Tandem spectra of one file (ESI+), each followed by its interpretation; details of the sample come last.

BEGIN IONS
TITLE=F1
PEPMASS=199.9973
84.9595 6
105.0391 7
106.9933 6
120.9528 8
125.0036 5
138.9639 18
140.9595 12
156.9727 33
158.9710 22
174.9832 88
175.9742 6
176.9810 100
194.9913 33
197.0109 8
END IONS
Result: Likely inorganic or metal-containing ion. Confidence 0.80. RT = 3.4 min

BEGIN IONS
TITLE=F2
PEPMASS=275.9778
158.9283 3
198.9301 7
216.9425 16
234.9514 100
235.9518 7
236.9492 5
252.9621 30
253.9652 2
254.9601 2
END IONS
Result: Likely inorganic or metal-containing ion. Confidence 0.80. RT = 3.4 min

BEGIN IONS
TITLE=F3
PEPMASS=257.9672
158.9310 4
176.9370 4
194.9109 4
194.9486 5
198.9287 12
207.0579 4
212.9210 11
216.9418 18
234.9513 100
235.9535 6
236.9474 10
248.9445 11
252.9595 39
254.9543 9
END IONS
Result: Likely inorganic or metal-containing ion. Confidence 0.80. RT = 3.8 min

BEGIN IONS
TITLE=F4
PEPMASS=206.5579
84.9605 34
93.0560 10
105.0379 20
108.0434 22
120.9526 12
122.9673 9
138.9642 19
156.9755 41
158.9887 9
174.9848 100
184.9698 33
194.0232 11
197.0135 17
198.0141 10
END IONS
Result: Likely inorganic or metal-containing ion. Confidence 0.80. RT = 3.8 min

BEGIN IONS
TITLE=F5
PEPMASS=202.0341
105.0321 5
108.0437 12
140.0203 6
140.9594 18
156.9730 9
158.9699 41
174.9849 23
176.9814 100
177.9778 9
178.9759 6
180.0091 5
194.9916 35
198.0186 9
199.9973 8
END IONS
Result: Likely inorganic or metal-containing ion. Confidence 0.80. RT = 3.9 min

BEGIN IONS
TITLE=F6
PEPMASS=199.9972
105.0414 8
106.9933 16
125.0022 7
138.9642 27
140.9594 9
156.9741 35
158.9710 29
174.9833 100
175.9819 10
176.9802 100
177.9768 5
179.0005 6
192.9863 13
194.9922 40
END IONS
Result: Likely inorganic or metal-containing ion. Confidence 0.80. RT = 3.9 min

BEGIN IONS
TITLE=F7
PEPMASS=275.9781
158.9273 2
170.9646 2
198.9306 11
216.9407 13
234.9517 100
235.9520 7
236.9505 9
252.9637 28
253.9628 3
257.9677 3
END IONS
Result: Likely inorganic or metal-containing ion. Confidence 0.80. RT = 3.9 min

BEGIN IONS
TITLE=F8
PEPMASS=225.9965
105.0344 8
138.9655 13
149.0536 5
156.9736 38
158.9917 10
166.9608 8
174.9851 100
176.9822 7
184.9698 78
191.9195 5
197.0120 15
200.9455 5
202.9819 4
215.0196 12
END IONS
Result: Likely inorganic or metal-containing ion. Confidence 0.80. RT = 4.0 min

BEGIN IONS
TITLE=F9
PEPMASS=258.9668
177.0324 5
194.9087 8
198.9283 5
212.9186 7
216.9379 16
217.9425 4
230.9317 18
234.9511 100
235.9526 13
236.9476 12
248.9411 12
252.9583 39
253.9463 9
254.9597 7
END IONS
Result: Likely inorganic or metal-containing ion. Confidence 0.80. RT = 4.1 min

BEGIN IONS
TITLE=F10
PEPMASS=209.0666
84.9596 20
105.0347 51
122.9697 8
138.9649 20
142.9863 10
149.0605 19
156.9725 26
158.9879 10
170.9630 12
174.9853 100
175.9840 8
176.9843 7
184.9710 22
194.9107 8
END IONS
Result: Probably not a sample metabolite as such: calcium adduct ion, CaC10H17S+. Confidence 0.54. RT = 4.3 min

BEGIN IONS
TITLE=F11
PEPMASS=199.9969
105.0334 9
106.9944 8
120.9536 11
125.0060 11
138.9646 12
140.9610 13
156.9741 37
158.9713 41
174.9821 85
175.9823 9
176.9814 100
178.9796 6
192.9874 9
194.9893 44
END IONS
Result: Likely inorganic or metal-containing ion. Confidence 0.80. RT = 4.5 min

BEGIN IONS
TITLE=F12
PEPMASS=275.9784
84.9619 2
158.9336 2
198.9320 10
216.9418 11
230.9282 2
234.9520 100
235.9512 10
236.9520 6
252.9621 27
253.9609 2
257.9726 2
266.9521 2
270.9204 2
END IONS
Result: Likely inorganic or metal-containing ion. Confidence 0.80. RT = 4.6 min

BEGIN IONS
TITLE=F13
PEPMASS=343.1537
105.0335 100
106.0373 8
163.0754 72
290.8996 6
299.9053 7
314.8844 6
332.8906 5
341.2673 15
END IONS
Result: Likely Di(propylene glycol) dibenzoate, CC(COCC(C)OC(=O)c1ccccc1)OC(=O)c1ccccc1 or a close isomer (C20H22O5, [M+H]+). Likely class: Benzene and substituted derivatives. Confidence 0.80. RT = 5.0 min.
Structure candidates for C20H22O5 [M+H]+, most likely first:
- Di(propylene glycol) dibenzoate, CC(COCC(C)OC(=O)c1ccccc1)OC(=O)c1ccccc1 0.45
- 2-(2-benzoyloxypropoxy)propyl benzoate, CC(COC(=O)c1ccccc1)OCC(C)OC(=O)c1ccccc1 0.11
- 3-(3-benzoyloxypropoxy)propyl benzoate, O=C(OCCCOCCCOC(=O)c1ccccc1)c1ccccc1 0.10
- 2-(1-benzoyloxypropan-2-yloxy)propyl benzoate, CC(COC(=O)c1ccccc1)OC(C)COC(=O)c1ccccc1 0.09
- not listed 0.25

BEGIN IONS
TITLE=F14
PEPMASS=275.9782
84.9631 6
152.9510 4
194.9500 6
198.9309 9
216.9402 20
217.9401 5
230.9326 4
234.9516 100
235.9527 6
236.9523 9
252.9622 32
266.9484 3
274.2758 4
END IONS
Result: Likely inorganic or metal-containing ion. Confidence 0.80. RT = 5.4 min

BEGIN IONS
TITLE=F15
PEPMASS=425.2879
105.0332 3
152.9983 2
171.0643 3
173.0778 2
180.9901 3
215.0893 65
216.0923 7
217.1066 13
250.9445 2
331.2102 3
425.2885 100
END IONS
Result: C22H42NaO6+; most likely C22H42O6 as [M+Na]+. No structure assigned. Confidence 0.75. RT = 5.9 min

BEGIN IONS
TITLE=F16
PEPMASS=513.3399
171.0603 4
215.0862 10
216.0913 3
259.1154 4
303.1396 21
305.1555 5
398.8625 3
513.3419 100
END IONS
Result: C26H50NaO8+; most likely C26H50O8 as [M+Na]+. No structure assigned. Confidence 0.74. RT = 5.9 min

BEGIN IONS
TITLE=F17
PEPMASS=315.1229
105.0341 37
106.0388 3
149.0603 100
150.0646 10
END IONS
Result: Likely Diethylene glycol dibenzoate, O=C(OCCOCCOC(=O)c1ccccc1)c1ccccc1 or a close isomer (C18H18O5, [M+H]+). Confidence 0.89. RT = 7.8 min.
Structure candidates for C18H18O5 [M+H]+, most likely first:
- Diethylene glycol dibenzoate, O=C(OCCOCCOC(=O)c1ccccc1)c1ccccc1 0.42
- not listed 0.58

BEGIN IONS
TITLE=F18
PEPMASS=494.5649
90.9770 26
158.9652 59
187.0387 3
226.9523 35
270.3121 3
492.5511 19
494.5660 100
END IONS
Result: Likely inorganic or metal-containing ion. Confidence 0.80. RT = 10.6 min

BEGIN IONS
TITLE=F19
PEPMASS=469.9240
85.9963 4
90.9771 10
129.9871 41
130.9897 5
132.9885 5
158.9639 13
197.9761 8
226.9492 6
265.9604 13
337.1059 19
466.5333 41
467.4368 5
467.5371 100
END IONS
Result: Likely inorganic or metal-containing ion. Confidence 0.80. RT = 11.6 min

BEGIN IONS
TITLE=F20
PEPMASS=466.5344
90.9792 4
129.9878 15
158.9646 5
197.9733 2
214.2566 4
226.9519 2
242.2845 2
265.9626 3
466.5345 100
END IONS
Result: Likely inorganic or metal-containing ion. Confidence 0.80. RT = 11.6 min

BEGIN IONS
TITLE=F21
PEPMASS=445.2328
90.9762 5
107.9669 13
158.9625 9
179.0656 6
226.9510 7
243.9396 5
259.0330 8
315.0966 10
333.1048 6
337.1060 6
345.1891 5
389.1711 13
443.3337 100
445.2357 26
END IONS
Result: Tentative composition C20H39NaO7P+. Some main peaks are unassigned, so the spectrum may be mixed. RT = 11.7 min

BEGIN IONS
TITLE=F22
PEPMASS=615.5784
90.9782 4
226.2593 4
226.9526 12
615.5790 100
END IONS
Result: Likely inorganic or metal-containing ion. This scan alone may not settle the call. Confidence 0.78. RT = 11.8 min

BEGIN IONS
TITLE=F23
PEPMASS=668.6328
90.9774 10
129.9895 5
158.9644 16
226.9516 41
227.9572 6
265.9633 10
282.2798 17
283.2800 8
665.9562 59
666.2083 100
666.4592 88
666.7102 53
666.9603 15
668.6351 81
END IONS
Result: The ion is C45H82NO2+. Some main peaks are unassigned, so the spectrum may be mixed. RT = 12.0 min

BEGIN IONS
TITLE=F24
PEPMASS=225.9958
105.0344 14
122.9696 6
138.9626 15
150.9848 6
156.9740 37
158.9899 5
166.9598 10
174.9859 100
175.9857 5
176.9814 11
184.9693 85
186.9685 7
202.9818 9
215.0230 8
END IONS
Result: Likely inorganic or metal-containing ion. Confidence 0.80. RT = 12.5 min

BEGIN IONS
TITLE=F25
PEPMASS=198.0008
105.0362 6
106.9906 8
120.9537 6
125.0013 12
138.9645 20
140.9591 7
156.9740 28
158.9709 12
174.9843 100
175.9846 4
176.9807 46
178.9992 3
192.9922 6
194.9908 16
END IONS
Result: Likely inorganic or metal-containing ion. Confidence 0.80. RT = 12.5 min

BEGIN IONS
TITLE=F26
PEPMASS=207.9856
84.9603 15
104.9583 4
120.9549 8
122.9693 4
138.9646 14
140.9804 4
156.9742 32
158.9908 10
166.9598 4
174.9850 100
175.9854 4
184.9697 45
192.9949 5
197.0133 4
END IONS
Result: Likely inorganic or metal-containing ion. Confidence 0.80. RT = 12.5 min

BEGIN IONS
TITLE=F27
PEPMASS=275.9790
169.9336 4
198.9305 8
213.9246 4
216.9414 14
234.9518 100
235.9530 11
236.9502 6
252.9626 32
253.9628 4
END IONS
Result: Likely inorganic or metal-containing ion. Confidence 0.80. RT = 12.5 min

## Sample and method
MS platform: impact
Method: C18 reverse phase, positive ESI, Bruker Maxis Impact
Run type: blank
Data set: SEED Grants - - Fecal
MassIVE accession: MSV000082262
